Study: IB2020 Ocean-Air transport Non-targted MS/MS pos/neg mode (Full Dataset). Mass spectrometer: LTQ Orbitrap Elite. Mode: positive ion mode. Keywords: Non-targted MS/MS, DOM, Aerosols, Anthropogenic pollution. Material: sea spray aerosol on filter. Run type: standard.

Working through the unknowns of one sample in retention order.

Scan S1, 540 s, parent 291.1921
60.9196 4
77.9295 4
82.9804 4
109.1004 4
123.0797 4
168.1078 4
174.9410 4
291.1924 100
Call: Best ion formula, uncertain: C16H28NaO3+. May be an in-source fragment.

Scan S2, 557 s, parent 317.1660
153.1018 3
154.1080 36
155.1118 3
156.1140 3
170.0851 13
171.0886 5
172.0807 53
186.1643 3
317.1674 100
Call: Small ions: 154.1080 C6H12N5+, 153.1018 C8H13N2O+.

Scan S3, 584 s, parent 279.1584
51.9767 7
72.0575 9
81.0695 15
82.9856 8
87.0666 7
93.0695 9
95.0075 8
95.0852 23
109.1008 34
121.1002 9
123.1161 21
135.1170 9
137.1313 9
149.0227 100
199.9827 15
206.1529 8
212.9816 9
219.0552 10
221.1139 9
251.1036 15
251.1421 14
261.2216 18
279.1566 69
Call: C16H23O4+; most likely C16H22O4 as [M+H]+. No structure assigned. Likely class: Benzene and substituted derivatives. Confidence 0.87.
Candidates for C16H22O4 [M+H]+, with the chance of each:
Dibutyl phthalate, CCCCOC(=O)c1ccccc1C(=O)OCCCC (0.13)
Diisobutyl phthalate, CC(C)COC(=O)c1ccccc1C(=O)OCC(C)C (0.03)
something else (0.84)
Fragment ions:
81.0695 = C6H9+
93.0695 = C7H9+
95.0852 = C7H11+
109.1008 = C8H13+
121.1002 = C9H13+
123.1161 = C9H15+
135.1170 = C10H15+
137.1313 = C10H17+
149.0227 = C8H5O3+
279.1566 = C16H23O4+ (precursor)

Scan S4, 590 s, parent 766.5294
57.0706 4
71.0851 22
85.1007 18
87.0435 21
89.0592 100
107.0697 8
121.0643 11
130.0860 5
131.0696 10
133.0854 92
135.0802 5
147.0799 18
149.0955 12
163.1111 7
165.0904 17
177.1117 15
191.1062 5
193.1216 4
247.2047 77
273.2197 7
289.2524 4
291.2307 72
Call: Tentatively CCCCCCCCCc1ccc(OCCOCCOCCOCCOCCOCCOCCOCCOCCOCCOCCOCCO)cc1 or a related isomer (C39H72O13, [M+NH4]+). Confidence 0.52.
Candidates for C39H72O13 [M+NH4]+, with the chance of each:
CCCCCCCCCc1ccc(OCCOCCOCCOCCOCCOCCOCCOCCOCCOCCOCCOCCO)cc1 (0.33)
CCCCCCC(C)(C)c1ccc(OCCOCCOCCOCCOCCOCCOCCOCCOCCOCCOCCOCCO)cc1 (0.04)
something else (0.63)
Fragment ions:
57.0706 = C4H9+
71.0851 = C5H11+
85.1007 = C6H13+
87.0435 = C4H7O2+
89.0592 = C4H9O2+
107.0697 = C4H11O3+
121.0643 = C8H9O+
131.0696 = C6H11O3+
133.0854 = C6H13O3+
135.0802 = C9H11O+
147.0799 = C10H11O+
149.0955 = C10H13O+
163.1111 = C11H15O+
165.0904 = C10H13O2+
177.1117 = C8H17O4+
191.1062 = C12H15O2+
193.1216 = C12H17O2+
247.2047 = C17H27O+
273.2197 = C19H29O+
289.2524 = C20H33O+
291.2307 = C19H31O2+

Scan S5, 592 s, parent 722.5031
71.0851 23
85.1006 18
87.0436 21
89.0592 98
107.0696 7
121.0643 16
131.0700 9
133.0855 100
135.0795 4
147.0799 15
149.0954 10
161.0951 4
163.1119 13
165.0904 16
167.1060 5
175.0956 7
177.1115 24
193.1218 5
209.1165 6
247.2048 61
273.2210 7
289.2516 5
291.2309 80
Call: Tentatively CCCCCCCCCc1ccc(OCCOCCOCCOCCOCCOCCOCCOCCOCCOCCOCCO)cc1 or a related isomer (C37H68O12, [M+NH4]+). Likely class: Phenol ethers. Confidence 0.52.
Candidates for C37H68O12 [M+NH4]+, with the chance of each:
CCCCCCCCCc1ccc(OCCOCCOCCOCCOCCOCCOCCOCCOCCOCCOCCO)cc1 (0.37)
CCCCCCC(C)(C)c1ccc(OCCOCCOCCOCCOCCOCCOCCOCCOCCOCCOCCO)cc1 (0.11)
CCC(C)CCC(CC)c1ccc(OCCOCCOCCOCCOCCOCCOCCOCCOCCOCCOCCO)cc1 (0.06)
something else (0.46)
Fragment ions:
71.0851 = C5H11+
85.1006 = C6H13+
87.0436 = C4H7O2+
89.0592 = C4H9O2+
107.0696 = C4H11O3+
121.0643 = C8H9O+
131.0700 = C6H11O3+
133.0855 = C6H13O3+
135.0795 = C9H11O+
147.0799 = C10H11O+
149.0954 = C10H13O+
161.0951 = C11H13O+
163.1119 = C11H15O+
165.0904 = C10H13O2+
167.1060 = C10H15O2+
175.0956 = C8H15O4+
177.1115 = C8H17O4+
193.1218 = C12H17O2+
209.1165 = C12H17O3+
247.2048 = C17H27O+
273.2210 = C19H29O+
289.2516 = C20H33O+
291.2309 = C19H31O2+

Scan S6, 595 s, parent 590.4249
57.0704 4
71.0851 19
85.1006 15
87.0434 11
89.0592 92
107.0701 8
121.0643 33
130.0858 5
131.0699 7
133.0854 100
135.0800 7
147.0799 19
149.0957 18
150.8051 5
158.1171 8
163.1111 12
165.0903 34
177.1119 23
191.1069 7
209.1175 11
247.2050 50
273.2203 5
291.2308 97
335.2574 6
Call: Tentatively CCCCCCCCCc1ccc(OCCOCCOCCOCCOCCOCCOCCOCCO)cc1 or a related isomer (C31H56O9, [M+NH4]+). Likely class: Phenol ethers. Confidence 0.52.
Candidates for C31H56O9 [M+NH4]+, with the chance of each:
CCCCCCCCCc1ccc(OCCOCCOCCOCCOCCOCCOCCOCCO)cc1 (0.30)
CCCCCCC(C)(C)c1ccc(OCCOCCOCCOCCOCCOCCOCCOCCO)cc1 (0.20)
something else (0.50)
Fragment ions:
57.0704 = C4H9+
71.0851 = C5H11+
85.1006 = C6H13+
87.0434 = C4H7O2+
107.0701 = C4H11O3+
121.0643 = C8H9O+
131.0699 = C6H11O3+
135.0800 = C9H11O+
147.0799 = C10H11O+
149.0957 = C10H13O+
158.1171 = C8H16NO2+
163.1111 = C11H15O+
165.0903 = C10H13O2+
191.1069 = C12H15O2+
247.2050 = C17H27O+
273.2203 = C19H29O+
291.2308 = C19H31O2+

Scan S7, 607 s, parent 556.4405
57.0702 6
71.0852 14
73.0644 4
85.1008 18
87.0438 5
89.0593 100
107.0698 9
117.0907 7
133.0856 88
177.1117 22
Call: Tentatively Octaethylene glycol monododecyl ether, CCCCCCCCCCCCOCCOCCOCCOCCOCCOCCOCCOCCO or a related isomer (C28H58O9, [M+NH4]+). Likely class: Organooxygen compounds. Confidence 0.57.
Candidates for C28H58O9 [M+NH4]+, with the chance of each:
Octaethylene glycol monododecyl ether, CCCCCCCCCCCCOCCOCCOCCOCCOCCOCCOCCOCCO (0.57)
something else (0.43)
Fragment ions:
57.0702 = C4H9+
71.0852 = C5H11+
73.0644 = C4H9O+
85.1008 = C6H13+
87.0438 = C4H7O2+
89.0593 = C4H9O2+
107.0698 = C4H11O3+
117.0907 = C6H13O2+
133.0856 = C6H13O3+
177.1117 = C8H17O4+

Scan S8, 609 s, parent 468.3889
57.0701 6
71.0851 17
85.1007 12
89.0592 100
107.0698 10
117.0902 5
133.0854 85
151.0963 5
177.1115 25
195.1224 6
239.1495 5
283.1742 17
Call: C24H54NO7+; most likely C24H50O7 as [M+NH4]+. No structure assigned. Likely class: Organooxygen compounds. Confidence 0.81.
Candidates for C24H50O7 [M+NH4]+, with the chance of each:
Hexaethylene glycol monododecyl ether, CCCCCCCCCCCCOCCOCCOCCOCCOCCOCCO (0.38)
CCCCCCCCCCC(C)OCCOCCOCCOCCOCCOCCO (in silico) (0.05)
something else (0.57)
Fragment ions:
57.0701 = C4H9+
71.0851 = C5H11+
85.1007 = C6H13+
107.0698 = C4H11O3+
117.0902 = C6H13O2+
151.0963 = C6H15O4+
195.1224 = C8H19O5+
283.1742 = C12H27O7+

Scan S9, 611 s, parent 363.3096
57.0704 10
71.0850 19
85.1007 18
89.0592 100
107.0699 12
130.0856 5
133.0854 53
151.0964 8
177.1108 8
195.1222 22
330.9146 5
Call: Tentatively 3,6,9,12-Tetraoxatetracosan-1-ol, CCCCCCCCCCCCOCCOCCOCCOCCO or a related isomer (C20H42O5, [M+H]+). Likely class: Organooxygen compounds. Confidence 0.65.
Candidates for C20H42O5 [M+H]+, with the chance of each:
3,6,9,12-Tetraoxatetracosan-1-ol, CCCCCCCCCCCCOCCOCCOCCOCCO (0.65)
something else (0.35)
Fragment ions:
57.0704 = C4H9+
71.0850 = C5H11+
85.1007 = C6H13+
107.0699 = C4H11O3+
151.0964 = C6H15O4+
195.1222 = C8H19O5+

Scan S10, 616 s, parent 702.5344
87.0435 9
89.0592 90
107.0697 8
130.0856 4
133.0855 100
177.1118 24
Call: Best ion formula, uncertain: C35H76NO12+. Confidence 0.58.
Candidates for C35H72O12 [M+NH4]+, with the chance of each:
CCCCCCCCCCCCCOCCOCCOCCOCCOCCOCCOCCOCCOCCOCCOCCO (0.41)
something else (0.59)
Fragment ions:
87.0435 = C4H7O2+
89.0592 = C4H9O2+
107.0697 = C4H11O3+
133.0855 = C6H13O3+
177.1118 = C8H17O4+

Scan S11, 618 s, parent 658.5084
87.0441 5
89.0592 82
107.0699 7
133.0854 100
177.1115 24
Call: C33H72NO11+; most likely C33H68O11 as [M+NH4]+. No structure assigned. Likely class: Organooxygen compounds. Confidence 0.77.
Candidates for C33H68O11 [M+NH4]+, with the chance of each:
C13-Alcohol-10-ethoxylate, CCCCCCCCCCCCCOCCOCCOCCOCCOCCOCCOCCOCCOCCOCCO (0.23)
CCCCCCCCCCCC(C)OCCOCCOCCOCCOCCOCCOCCOCCOCCOCCO (0.20)
CC(C)CCCCCCCCCCOCCOCCOCCOCCOCCOCCOCCOCCOCCOCCO (0.05)
something else (0.52)
Fragment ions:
87.0441 = C4H7O2+
89.0592 = C4H9O2+
107.0699 = C4H11O3+
133.0854 = C6H13O3+
177.1115 = C8H17O4+

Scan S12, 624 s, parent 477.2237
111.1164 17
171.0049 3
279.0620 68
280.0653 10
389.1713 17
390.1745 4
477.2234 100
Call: Tentatively CC(C)C(=O)OCC(C)(C)C(OC(=O)c1ccccc1C(=O)OCc1ccccc1)C(C)C or a related isomer (C27H34O6, [M+Na]+). Likely class: Benzene and substituted derivatives. Confidence 0.56.
Candidates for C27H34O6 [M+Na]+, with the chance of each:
CC(C)C(=O)OCC(C)(C)C(OC(=O)c1ccccc1C(=O)OCc1ccccc1)C(C)C (0.56)
CCCC(=O)OCC(C)(C)C(OC(=O)c1ccccc1C(=O)OCc1ccccc1)C(C)C (0.08)
CC(C)C(=O)OC(C(C)C)C(C)(C)COC(=O)c1ccccc1C(=O)OCc1ccccc1 (in silico) (0.03)
something else (0.33)
Fragment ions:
111.1164 = C8H15+
279.0620 = C15H12NaO4+
389.1713 = C23H26NaO4+
477.2234 = C27H34NaO6+ (precursor)

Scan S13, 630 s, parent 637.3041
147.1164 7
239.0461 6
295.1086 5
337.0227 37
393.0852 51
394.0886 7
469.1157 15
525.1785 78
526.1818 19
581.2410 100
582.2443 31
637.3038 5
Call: Best ion formula, uncertain: C33H51O8P2+. Confidence 0.58.
Candidates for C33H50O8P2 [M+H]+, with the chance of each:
CC(C)(C)c1ccc(OP2(=O)OCC3(CO2)COP(=O)(Oc2ccc(C(C)(C)C)cc2C(C)(C)C)OC3)c(C(C)(C)C)c1 (0.47)
something else (0.53)
Fragment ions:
147.1164 = C11H15+
239.0461 = C11H12O4P+
295.1086 = C15H20O4P+
337.0227 = C11H15O8P2+
393.0852 = C15H23O8P2+
469.1157 = C21H27O8P2+
525.1785 = C25H35O8P2+
581.2410 = C29H43O8P2+
637.3038 = C33H51O8P2+ (precursor)

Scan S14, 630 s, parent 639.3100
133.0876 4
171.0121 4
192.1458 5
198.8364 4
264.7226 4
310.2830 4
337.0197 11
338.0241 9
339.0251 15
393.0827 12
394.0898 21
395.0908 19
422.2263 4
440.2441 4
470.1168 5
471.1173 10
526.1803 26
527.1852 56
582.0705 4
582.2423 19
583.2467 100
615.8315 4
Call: Best ion formula, uncertain: C33H51O8P2+. The selected precursor is its M+2 isotope peak.

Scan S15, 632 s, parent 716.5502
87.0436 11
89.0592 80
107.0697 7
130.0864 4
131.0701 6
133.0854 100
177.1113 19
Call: C36H78NO12+; most likely C36H74O12 as [M+NH4]+. No structure assigned. Likely class: Organooxygen compounds. Confidence 0.75.
Candidates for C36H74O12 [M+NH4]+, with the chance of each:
CCCCCCCCCCCCCCOCCOCCOCCOCCOCCOCCOCCOCCOCCOCCOCCO (0.46)
something else (0.54)
Fragment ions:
87.0436 = C4H7O2+
89.0592 = C4H9O2+
107.0697 = C4H11O3+
131.0701 = C6H11O3+
133.0854 = C6H13O3+
177.1113 = C8H17O4+
